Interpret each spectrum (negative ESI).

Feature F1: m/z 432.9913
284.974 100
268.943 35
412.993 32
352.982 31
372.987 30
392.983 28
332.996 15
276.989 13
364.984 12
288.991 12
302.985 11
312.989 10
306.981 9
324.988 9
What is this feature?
Reads as metal adduct ion. Confidence 0.60. The spectrum may be mixed. It comes off at 413 s. Energy setting: 40.

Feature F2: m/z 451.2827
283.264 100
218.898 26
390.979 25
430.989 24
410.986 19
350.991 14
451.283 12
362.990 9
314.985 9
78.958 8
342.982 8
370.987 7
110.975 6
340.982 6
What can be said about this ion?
Ion C22H44O7P-, likely [M-H]- of C22H45O7P; structure open. The spectrum may be mixed. It comes off at 422 s. Energy setting: 40.

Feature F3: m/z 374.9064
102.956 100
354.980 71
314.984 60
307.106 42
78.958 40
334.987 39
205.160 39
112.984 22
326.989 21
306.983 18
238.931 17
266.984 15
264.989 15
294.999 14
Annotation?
Reads as inorganic or metal-containing ion. This scan alone may not settle the call. Confidence 0.78. The spectrum may be mixed. It comes off at 420 s. Energy setting: 40.

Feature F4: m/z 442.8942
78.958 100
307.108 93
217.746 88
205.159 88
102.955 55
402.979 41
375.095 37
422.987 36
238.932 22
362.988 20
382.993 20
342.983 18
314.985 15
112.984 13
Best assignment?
Reads as inorganic or metal-containing ion. Confidence 0.80. The spectrum may be mixed. It comes off at 421 s. Energy setting: 40.

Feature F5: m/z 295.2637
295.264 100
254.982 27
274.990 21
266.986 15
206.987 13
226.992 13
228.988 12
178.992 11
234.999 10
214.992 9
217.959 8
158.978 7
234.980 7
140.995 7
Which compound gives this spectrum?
Ion C19H35O2-, likely [M-H]- of C19H36O2; structure open. The spectrum may be mixed. It comes off at 383 s. Energy setting: 40.

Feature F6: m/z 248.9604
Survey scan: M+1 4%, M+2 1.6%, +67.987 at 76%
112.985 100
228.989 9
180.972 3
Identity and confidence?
Likely salt cluster ion: C4O4F6Na-. Confidence 0.97. It comes off at 400 s. Energy setting: 40.

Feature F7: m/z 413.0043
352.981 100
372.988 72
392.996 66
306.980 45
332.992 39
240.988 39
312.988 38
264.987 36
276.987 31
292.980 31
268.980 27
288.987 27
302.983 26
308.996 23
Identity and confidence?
Mass differences fit HF to 392.996, C2H4O2 to 352.981. The spectrum may be mixed. It comes off at 388 s. Energy setting: 40.

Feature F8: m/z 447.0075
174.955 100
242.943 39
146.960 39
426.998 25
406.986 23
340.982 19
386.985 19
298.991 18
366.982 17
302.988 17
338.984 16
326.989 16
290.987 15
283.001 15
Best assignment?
No annotation. The spectrum may be mixed. It comes off at 395 s. Energy setting: 40.

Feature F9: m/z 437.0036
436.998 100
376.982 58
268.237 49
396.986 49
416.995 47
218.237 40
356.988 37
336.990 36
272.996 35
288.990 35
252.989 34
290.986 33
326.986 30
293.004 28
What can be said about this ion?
Mass differences fit HF to 416.995, C2H4O2 to 376.982. The spectrum may be mixed. It comes off at 400 s. Energy setting: 40.

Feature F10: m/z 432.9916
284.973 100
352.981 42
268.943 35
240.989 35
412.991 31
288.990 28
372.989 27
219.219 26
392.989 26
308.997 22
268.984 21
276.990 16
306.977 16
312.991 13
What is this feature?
Reads as metal adduct ion. Confidence 0.60. The spectrum may be mixed. It comes off at 389 s. Energy setting: 40.

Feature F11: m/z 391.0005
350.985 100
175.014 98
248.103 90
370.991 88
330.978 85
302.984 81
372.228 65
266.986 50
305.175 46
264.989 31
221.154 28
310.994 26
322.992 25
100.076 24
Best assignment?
Mass differences fit HF to 370.991, C2H4O2 to 330.978. The spectrum may be mixed. It comes off at 413 s. Energy setting: 40.

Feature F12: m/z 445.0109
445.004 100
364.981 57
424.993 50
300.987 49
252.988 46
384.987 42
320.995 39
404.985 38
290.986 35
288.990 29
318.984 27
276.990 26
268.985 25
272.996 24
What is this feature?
Reads as metal adduct ion. Confidence 0.56. The spectrum may be mixed. It comes off at 384 s. Energy setting: 40.

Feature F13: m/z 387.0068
366.988 100
326.984 97 C13H3F4N2O2S-
251.126 80
346.988 76 C13H5F4NO4S-•
218.921 46
240.988 39
216.988 38
222.999 37
290.985 37
306.985 36
318.978 33
278.988 27
282.978 27
306.999 27
What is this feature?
Tentative composition C15H7F4N2O4S-. Confidence 0.56. The spectrum may be mixed. It comes off at 393 s. Energy setting: 40.

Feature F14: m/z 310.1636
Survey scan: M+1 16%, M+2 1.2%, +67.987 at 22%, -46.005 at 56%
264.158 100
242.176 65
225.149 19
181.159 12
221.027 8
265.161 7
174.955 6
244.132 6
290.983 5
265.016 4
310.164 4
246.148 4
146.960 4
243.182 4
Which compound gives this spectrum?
Composition C14H25NNaO5-; not identified further. Another ion of the same compound would help confirm this. It comes off at 382 s. Energy setting: 40.

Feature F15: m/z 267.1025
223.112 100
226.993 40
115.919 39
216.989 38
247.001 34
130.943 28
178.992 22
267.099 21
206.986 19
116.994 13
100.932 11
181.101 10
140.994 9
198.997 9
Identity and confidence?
Ion C17H15O3-, likely [M-H]- of C17H16O3; structure open. The spectrum may be mixed. It comes off at 397 s. Energy setting: 40.

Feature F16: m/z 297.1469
78.958 100 O3P-
297.147 92 C12H26O6P- (precursor)
256.983 31
276.989 29
228.989 24
197.058 12 C6H14O5P-
248.996 10
190.992 8
71.049 6 C4H7O-
140.995 5 C2H6O5P-
68.994 5
122.984 4 C2H4O4P-
180.989 4
121.028 3
What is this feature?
[M-H]- of C12H27O6P; probably Bis(2-butoxyethyl) hydrogen phosphate, CCCCOCCOP(=O)(O)OCCOCCCC or a near isomer. Likely class: Organic phosphoric acids and derivatives. Confidence 0.75. The spectrum may be mixed. It comes off at 384 s. Energy setting: 40.
Structure candidates for C12H27O6P [M-H]-, most likely first: Bis(2-butoxyethyl) hydrogen phosphate, CCCCOCCOP(=O)(O)OCCOCCCC 43% | bis[2-[(2-methylpropan-2-yl)oxy]ethyl] hydrogen phosphate, CC(C)(C)OCCOP(=O)(O)OCCOC(C)(C)C 6% | bis(2-butan-2-yloxyethyl) hydrogen phosphate, CCC(C)OCCOP(=O)(O)OCCOC(C)CC 4% | none of these 47%

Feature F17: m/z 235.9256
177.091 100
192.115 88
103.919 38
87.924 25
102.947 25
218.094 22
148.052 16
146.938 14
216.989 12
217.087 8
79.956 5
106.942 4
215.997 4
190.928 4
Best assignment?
Likely iron adduct ion: FeC4H4O8-. Confidence 0.58. The spectrum may be mixed. It comes off at 402 s. Energy setting: 40.

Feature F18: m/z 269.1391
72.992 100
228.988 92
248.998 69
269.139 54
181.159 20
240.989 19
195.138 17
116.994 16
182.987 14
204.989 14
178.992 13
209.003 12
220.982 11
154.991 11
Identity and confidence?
Ion C14H21O5-, likely [M-H]- of C14H22O5; structure open. The spectrum may be mixed. It comes off at 383 s. Energy setting: 40.

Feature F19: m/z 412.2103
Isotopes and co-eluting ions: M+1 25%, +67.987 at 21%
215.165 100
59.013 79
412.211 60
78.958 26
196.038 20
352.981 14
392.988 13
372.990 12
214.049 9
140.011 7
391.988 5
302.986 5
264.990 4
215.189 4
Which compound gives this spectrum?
Candidate ion formulas, none certain: C17H35NO8P- (55% of fragment height); C24H30NO5- (47% of fragment height). Assuming C17H35NO8P-: fragments: 215.165 C12H23O3-, 196.038 C5H11NO5P-, 140.011 C2H7NO4P-, 78.958 O3P-, 59.013 C2H3O2-. It comes off at 416 s. Energy setting: 40.

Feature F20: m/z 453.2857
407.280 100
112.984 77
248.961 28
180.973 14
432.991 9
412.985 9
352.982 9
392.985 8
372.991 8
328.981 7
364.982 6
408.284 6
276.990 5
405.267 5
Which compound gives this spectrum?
Composition C25H41O7-; not identified further. Some main peaks are unassigned, so the spectrum may be mixed. The spectrum may be mixed. It comes off at 402 s. Energy setting: 40.

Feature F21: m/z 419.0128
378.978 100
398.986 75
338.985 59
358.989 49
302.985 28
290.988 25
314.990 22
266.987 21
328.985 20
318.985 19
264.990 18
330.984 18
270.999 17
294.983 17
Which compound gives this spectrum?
Mass differences fit C2H4O2 to 358.989. The spectrum may be mixed. It comes off at 408 s. Energy setting: 40.

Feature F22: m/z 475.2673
475.268 100 C25H40NaO7- (precursor)
407.280 92 C24H39O5-
434.986 9
414.981 9
405.266 9
454.999 8
374.985 6
394.992 6
326.987 5
408.281 4
354.983 4
387.256 3
340.985 3
429.262 3
Identity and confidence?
Tentative composition C25H40NaO7-. Another ion of the same compound would help confirm this. Confidence 0.75. The spectrum may be mixed. It comes off at 402 s. Energy setting: 40.

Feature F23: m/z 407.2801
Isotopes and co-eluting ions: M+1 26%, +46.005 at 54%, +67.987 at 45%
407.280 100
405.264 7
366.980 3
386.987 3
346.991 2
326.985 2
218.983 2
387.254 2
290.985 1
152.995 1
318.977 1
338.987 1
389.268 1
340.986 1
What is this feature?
Composition C24H39O5-; not identified further. It comes off at 403 s. Energy setting: 40.

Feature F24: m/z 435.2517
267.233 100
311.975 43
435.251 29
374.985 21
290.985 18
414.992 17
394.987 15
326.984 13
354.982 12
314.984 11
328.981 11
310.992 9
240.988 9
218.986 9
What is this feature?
Ion C21H40O7P-, likely [M-H]- of C21H41O7P; structure open. The spectrum may be mixed. It comes off at 395 s. Energy setting: 40.

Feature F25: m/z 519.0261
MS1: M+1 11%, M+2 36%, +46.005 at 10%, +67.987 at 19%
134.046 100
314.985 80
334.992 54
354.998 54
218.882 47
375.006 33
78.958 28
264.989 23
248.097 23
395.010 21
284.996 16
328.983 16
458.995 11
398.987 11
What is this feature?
No annotation. It comes off at 385 s. Energy setting: 40.

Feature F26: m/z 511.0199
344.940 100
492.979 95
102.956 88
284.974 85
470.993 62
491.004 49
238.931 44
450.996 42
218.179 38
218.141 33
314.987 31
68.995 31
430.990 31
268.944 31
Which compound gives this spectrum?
Reads as inorganic or metal-containing ion. Confidence 0.80. The spectrum may be mixed. It comes off at 406 s. Energy setting: 40.

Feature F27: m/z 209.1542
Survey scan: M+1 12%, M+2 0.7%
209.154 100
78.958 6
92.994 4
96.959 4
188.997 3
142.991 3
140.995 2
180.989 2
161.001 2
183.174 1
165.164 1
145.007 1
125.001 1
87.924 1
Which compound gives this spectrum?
Mass differences fit CO2 to 165.164. It comes off at 387 s. Energy setting: 40.

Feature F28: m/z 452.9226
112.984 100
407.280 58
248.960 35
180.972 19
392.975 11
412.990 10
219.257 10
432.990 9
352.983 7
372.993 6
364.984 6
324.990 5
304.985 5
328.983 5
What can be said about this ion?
Reads as inorganic or metal-containing ion. This scan alone may not settle the call. Confidence 0.78. The spectrum may be mixed. It comes off at 406 s. Energy setting: 40.

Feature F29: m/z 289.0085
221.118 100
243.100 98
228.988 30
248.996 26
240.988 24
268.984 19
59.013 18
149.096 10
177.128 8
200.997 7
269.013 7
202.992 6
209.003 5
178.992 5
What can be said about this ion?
Unassigned. The spectrum may be mixed. It comes off at 384 s. Energy setting: 40.

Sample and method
Sample origin: Edwardsiella tarda
Mass spectrometer: Agilent 6470A
Preparation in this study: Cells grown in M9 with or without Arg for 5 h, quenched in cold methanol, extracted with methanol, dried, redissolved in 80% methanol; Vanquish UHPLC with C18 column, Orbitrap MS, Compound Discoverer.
Medium: M9 minimal medium
Treatment: exogenous L-arginine
Time: 5 h
Material: Bacterial cells
Strain: ATCC 15947
Project: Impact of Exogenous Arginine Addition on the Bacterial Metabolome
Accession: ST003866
